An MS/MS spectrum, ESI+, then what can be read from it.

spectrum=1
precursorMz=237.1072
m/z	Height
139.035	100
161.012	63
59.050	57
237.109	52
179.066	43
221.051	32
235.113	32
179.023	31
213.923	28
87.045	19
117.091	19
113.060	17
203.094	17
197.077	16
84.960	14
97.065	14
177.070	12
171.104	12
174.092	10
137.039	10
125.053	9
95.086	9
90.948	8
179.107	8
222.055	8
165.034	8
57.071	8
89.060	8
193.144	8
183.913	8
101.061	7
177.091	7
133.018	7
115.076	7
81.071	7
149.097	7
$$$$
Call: Fragments with one fitting formula: 149.097 C10H13O+, 101.061 C5H9O2+, 97.065 C6H9O+, 95.086 C7H11+, 89.060 C4H9O2+, 87.045 C4H7O2+, 81.071 C6H9+, 59.050 C3H7O+, 57.071 C4H9+. RT = 453 s

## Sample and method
Source given for the study: environmental samples
Study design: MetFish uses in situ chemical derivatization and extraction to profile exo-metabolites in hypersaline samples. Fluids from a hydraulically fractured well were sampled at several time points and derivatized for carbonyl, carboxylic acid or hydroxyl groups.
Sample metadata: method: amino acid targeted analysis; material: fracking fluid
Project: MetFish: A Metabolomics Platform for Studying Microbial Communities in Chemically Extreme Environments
